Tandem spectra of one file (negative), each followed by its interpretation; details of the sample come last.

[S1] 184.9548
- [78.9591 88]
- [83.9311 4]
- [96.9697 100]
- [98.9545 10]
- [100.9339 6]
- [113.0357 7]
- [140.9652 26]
Reads as inorganic or metal-containing ion. Estimated probability 0.80. The spectrum may be mixed. Retention time: 6.2 min. Energy setting: 40.

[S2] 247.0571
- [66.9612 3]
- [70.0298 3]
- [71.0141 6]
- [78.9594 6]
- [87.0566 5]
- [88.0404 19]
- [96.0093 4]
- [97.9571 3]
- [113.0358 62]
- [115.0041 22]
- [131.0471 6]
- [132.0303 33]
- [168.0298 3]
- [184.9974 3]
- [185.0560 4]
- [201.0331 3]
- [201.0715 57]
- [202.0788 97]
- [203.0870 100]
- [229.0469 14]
Ion formula C8H11N2O7-; adduct and structure open. Another ion of the same compound would help confirm this. Much of the strong signal is not assigned to this ion. Retention time: 6.2 min. Energy setting: 40.

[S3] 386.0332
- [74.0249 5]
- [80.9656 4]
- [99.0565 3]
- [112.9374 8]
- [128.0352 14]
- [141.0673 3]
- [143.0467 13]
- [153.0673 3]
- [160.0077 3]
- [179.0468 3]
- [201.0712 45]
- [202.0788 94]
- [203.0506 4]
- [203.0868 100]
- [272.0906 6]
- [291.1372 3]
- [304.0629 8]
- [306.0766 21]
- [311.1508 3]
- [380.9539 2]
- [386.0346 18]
Mass differences fit SO3 to 306.0766. Low-mass fragments fit 143.0467 C5H7N2O3-, 128.0352 C5H6NO3-. No confident formula. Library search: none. Retention time: 6.2 min. Energy setting: 40.

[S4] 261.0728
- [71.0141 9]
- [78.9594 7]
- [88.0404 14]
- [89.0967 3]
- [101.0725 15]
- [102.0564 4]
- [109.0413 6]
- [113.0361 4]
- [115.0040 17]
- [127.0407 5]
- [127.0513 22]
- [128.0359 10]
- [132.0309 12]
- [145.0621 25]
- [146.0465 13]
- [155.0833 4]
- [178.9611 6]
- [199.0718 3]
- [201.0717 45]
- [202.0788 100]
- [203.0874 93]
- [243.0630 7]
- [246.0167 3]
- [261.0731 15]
Tentative composition C9H13N2O7-. Much of the strong signal is not assigned to this ion. Retention time: 6.2 min. Energy setting: 40.

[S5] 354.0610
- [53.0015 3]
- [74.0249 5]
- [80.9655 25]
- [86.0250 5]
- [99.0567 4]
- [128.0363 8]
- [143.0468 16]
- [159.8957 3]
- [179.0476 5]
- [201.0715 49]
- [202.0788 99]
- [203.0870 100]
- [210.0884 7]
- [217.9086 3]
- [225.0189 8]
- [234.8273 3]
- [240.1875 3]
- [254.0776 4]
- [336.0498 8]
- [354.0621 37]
[M-H]- of C10H17N3O9S; a weak lead is Glutathionesulfonic acid, NC(CCC(=O)NC(CS(=O)(=O)O)C(=O)NCC(=O)O)C(=O)O or something close to it. Estimated probability 0.67. Retention time: 6.2 min. Energy setting: 40.
Chance of each structure for C10H17N3O9S [M-H]-: Glutathionesulfonic acid, NC(CCC(=O)NC(CS(=O)(=O)O)C(=O)NCC(=O)O)C(=O)O: 67%; other: 33%
Peak assignments: 74.0249 C2H4NO2-; 80.9655 HO3S-; 86.0250 C3H4NO2-; 128.0363 C5H6NO3-; 143.0468 C5H7N2O3-; 210.0884 C9H12N3O3- (loss of CH4O6S); 225.0189 C5H9N2O6S- (loss of C5H7NO3); 254.0776 C10H12N3O5- (loss of H4O4S); 354.0621 C10H16N3O9S- precursor

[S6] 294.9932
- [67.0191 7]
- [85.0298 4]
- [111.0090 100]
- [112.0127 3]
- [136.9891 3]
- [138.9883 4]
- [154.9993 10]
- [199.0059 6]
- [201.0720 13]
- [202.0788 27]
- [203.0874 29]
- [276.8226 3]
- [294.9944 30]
Low-mass fragments fit 111.0090 C5H3O3-, 67.0191 C4H3O-. No confident formula. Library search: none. Retention time: 6.3 min. Energy setting: 40.

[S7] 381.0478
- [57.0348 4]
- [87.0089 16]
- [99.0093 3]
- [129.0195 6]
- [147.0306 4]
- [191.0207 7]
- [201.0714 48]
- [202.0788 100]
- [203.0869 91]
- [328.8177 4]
Low-mass fragments fit 129.0195 C5H5O4-, 87.0089 C3H3O3-. Ranked ion formulas (unconfirmed): C17H17O6S2-, score 0.20. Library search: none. Retention time: 6.3 min. Energy setting: 40.

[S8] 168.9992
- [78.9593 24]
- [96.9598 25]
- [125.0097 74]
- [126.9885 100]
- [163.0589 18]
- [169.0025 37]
Mass differences fit C2H2O to 126.9885, CO2 to 125.0097. No confident formula. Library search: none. The spectrum may be mixed. Retention time: 6.3 min. Energy setting: 40.

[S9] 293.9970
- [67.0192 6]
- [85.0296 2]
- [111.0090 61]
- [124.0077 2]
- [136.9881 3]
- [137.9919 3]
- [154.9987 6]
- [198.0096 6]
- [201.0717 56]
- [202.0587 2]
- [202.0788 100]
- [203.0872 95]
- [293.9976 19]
Low-mass fragments fit 67.0192 C4H3O-. No confident formula. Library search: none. Retention time: 6.3 min. Energy setting: 40.

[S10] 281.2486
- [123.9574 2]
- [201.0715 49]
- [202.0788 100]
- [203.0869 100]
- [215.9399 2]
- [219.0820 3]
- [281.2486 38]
Ion formula C18H33O2-; adduct and structure open. Much of the strong signal is not assigned to this ion. Retention time: 6.3 min. Energy setting: 40.

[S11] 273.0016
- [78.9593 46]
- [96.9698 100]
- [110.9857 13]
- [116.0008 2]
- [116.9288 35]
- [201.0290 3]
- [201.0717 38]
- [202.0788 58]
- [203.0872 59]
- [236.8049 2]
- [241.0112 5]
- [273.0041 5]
Likely formula C6H11O10P ([M-H]-, ion C6H10O10P-). Much of the strong signal is not assigned to this ion. Retention time: 6.3 min. Energy setting: 40.

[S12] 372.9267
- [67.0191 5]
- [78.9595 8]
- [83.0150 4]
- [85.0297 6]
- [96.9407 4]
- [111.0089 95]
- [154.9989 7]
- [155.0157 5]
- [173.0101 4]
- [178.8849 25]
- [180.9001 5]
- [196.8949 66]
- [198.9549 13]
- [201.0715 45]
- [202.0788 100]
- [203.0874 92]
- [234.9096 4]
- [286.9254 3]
Mass differences fit C6H8O6 to 196.8949. Low-mass fragments fit 111.0089 C5H3O3-, 85.0297 C4H5O2-, 67.0191 C4H3O-. No confident formula. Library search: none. The spectrum may be mixed. Retention time: 6.3 min. Energy setting: 40.

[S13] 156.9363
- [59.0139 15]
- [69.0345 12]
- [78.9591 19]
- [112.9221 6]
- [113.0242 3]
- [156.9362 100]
No confident formula. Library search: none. Retention time: 6.3 min. Energy setting: 40.

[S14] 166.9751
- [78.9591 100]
Likely formula C3H5O6P ([M-H]-, ion C3H4O6P-). Likely class: Organic phosphoric acids and derivatives. Estimated probability 0.87. Retention time: 6.3 min. Energy setting: 50.
Chance of each structure for C3H5O6P [M-H]-: Phosphoenolpyruvate, C=C(OP(=O)(O)O)C(=O)O: 30%; phosphono 2-oxopropanoate, CC(=O)C(=O)OP(=O)(O)O: 4%; other: 66%
Peak assignments: 78.9591 O3P- (loss of C3H4O3)

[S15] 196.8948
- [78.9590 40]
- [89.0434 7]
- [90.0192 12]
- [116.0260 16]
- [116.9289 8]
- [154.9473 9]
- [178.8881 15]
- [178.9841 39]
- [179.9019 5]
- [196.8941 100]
Reads as inorganic or metal-containing ion. Estimated probability 0.80. Retention time: 6.3 min. Energy setting: 40.

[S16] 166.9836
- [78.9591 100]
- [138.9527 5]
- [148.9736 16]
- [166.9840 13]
Reads as inorganic or metal-containing ion. Estimated probability 0.65. The spectrum may be mixed. Retention time: 6.4 min. Energy setting: 40.

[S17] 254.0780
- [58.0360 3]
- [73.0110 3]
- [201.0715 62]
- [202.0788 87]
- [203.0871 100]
Ion formula C10H12N3O5-; adduct and structure open. Another ion of the same compound would help confirm this. Much of the strong signal is not assigned to this ion. Retention time: 6.4 min. Energy setting: 40.

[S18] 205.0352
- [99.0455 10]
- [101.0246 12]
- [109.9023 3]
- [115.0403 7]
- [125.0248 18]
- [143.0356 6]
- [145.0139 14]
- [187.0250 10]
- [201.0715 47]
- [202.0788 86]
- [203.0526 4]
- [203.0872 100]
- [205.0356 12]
Ion formula C7H9O7-; adduct and structure open. Much of the strong signal is not assigned to this ion. Retention time: 6.4 min. Energy setting: 40.

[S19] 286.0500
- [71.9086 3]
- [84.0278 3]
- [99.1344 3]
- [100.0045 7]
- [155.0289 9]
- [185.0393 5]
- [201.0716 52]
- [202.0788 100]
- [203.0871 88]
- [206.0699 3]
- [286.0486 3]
Ion formula C10H12N3O5S-; adduct and structure open. Another ion of the same compound would help confirm this. Much of the strong signal is not assigned to this ion. Retention time: 6.4 min. Energy setting: 40.

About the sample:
Mass spectrometer: Thermo Orbitrap Exploris 120
Run type: pooled QC
Sample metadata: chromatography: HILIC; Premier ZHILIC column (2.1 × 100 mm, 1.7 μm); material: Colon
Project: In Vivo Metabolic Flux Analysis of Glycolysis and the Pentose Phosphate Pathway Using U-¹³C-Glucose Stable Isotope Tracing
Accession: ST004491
